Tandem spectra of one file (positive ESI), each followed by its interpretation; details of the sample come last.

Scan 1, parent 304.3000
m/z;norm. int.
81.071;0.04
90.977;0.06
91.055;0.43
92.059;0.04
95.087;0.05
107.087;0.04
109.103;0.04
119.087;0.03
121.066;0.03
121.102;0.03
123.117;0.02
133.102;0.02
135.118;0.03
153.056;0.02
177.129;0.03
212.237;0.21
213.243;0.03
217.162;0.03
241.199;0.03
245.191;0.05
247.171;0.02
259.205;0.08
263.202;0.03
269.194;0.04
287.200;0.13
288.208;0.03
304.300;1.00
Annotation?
Main product ions: 212.237 C14H30N+, 91.055 C7H7+. [M]+ of C21H38N; probably Benzododecinium, CCCCCCCCCCCC[N+](C)(C)Cc1ccccc1 or a near isomer. Likely class: Benzene and substituted derivatives. Estimated probability 0.77. RT = 316 s.
Possible structures for C21H38N [M]+ (probability): 0.48 Benzododecinium, CCCCCCCCCCCC[N+](C)(C)Cc1ccccc1 | 0.52 something else

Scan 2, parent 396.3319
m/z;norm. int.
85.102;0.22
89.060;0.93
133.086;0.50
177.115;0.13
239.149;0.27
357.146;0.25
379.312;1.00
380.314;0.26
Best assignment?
Peaks explained: 239.149 C10H23O6+, 133.086 C6H13O3+, 89.060 C4H9O2+, 85.102 C6H13+. Ion C20H46NO6+, likely [M+NH4]+ of C20H42O6; structure open. Estimated probability 0.94. RT = 316 s.
Possible structures for C20H42O6 [M+NH4]+ (probability): 0.52 2-[2-[2-[2-(2-decoxyethoxy)ethoxy]ethoxy]ethoxy]ethanol, CCCCCCCCCCOCCOCCOCCOCCOCCO | 0.06 CCCCC(C)CCCCOCCOCCOCCOCCOCCO | 0.05 CCCCCCC(C)CCOCCOCCOCCOCCOCCO | 0.04 CC(C)CCCCCCCOCCOCCOCCOCCOCCO | 0.04 CCCCCC(C)CCCOCCOCCOCCOCCOCCO | 0.29 something else

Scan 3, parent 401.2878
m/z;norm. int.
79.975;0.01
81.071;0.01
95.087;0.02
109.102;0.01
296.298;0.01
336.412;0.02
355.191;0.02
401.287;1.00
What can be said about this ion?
Ion C20H42NaO6+, likely [M+Na]+ of C20H42O6; structure open. Another ion of the same compound would help confirm this. Estimated probability 0.85. RT = 316 s

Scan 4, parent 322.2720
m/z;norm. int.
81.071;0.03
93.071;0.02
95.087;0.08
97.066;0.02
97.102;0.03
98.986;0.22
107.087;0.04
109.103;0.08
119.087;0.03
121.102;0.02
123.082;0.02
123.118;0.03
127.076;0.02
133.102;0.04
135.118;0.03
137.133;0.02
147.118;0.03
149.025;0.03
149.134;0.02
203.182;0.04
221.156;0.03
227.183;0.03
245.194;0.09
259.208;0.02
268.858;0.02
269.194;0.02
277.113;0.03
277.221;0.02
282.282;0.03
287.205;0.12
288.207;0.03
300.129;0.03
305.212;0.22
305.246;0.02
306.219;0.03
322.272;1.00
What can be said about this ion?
Ion formula probably C18H37NNaO2+. Another ion of the same compound would help confirm this. RT = 316 s

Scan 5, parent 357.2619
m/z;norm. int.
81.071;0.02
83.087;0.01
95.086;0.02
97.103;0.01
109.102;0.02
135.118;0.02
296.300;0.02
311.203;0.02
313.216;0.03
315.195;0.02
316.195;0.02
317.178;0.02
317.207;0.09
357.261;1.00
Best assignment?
Ion formula probably C18H38NaO5+. RT = 316 s

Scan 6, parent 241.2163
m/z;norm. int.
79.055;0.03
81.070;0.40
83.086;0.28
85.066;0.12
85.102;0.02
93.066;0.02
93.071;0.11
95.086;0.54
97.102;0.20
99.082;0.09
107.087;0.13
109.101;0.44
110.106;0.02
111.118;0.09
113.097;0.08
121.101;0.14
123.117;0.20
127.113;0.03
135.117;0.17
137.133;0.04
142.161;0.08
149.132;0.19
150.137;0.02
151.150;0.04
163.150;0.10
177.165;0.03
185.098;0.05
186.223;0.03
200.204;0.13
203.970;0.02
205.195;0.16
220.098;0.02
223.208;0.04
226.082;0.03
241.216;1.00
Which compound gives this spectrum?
Ion C15H29O2+, likely [M+H]+ of C15H28O2; structure open. Estimated probability 0.87. RT = 317 s

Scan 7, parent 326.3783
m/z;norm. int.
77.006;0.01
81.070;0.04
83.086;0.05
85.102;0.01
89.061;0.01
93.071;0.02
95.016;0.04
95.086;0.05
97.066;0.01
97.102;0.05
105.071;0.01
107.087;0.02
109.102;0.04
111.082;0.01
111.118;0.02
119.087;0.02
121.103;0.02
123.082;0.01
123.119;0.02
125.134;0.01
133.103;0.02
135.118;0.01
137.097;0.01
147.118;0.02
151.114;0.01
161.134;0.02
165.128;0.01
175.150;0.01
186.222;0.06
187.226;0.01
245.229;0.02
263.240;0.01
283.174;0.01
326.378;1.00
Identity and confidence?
Ion formula probably C22H48N+. RT = 317 s

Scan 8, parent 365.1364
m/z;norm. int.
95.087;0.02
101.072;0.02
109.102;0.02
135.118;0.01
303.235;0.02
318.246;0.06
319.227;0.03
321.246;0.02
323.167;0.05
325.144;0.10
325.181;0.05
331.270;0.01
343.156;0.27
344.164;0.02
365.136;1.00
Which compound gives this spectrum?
Ion formula probably C20H22NaO5+. A better scan would help confirm this. RT = 317 s

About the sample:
Acquired on: Q Exactive
Run type: blank
Project: MS Group 4 Person 4.1 through 4.4
